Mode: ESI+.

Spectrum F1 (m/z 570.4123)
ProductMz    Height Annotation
  95.0863        51  C7H11+
 109.1019        83  C8H13+
 153.1389        77 C9H17N2+
 154.1229      1000 C9H16NO+
 168.1389        70 C10H18NO+
 170.1172        81
 171.1495       737 C9H19N2O+
 172.1338        60 C9H18NO2+
 182.1545        84 C11H20NO+
 196.1700       414 C12H22NO+
 209.2019        58 C13H25N2+
 210.1856       770 C13H24NO+
 212.1648        49 C12H22NO2+
 213.1966       130 C12H25N2O+
 227.2120       176 C13H27N2O+
 323.2329        90 C18H31N2O3+
 341.2429       199
 347.2699       142 C21H35N2O2+
 348.2538        52 C21H34NO3+
 365.2792       183
 383.2906       335 C21H39N2O4+
 397.3081       111 C22H41N2O4+
What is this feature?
Ion formula probably C30H56N3O7+. It comes off at 4.5 min.

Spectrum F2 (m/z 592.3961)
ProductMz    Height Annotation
  81.0705        20   C6H9+
 107.0866        22  C8H11+
 126.9902        15
 130.8937        16
 249.1946        25 C13H26N2NaO+
 363.2267       189 C18H32N2NaO4+
 377.2408        27 C19H34N2NaO4+
 405.2733       302 C21H38N2NaO4+
 419.2908        89
 580.7413        23
 592.3947      1000 C30H55N3NaO7+ (precursor)
Which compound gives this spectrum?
Ion formula probably C30H55N3NaO7+. This ion alone may not settle the call. It comes off at 4.5 min.

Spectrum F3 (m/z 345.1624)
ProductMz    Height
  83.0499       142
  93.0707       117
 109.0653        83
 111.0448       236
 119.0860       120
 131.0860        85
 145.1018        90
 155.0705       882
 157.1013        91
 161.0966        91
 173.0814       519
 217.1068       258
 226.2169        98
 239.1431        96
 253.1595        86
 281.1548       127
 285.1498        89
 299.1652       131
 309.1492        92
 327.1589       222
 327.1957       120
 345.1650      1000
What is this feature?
Low-mass fragments fit 157.1013 C12H13+, 145.1018 C11H13+, 131.0860 C10H11+, 119.0860 C9H11+, 111.0448 C6H7O2+, 109.0653 C7H9O+, 93.0707 C7H9+, 83.0499 C5H7O+. No formula scored well. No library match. It comes off at 4.5 min.

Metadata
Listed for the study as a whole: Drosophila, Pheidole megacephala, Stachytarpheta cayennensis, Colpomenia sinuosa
Acquired on: Q Exactive
Sample metadata: extract: methanol (100%); method: C18 reverse phase, positive mode, Q Exactive; latitude and longitude as deposited: 21.65 N, 158.07 W; material: seawater dissolved organic matter
Study: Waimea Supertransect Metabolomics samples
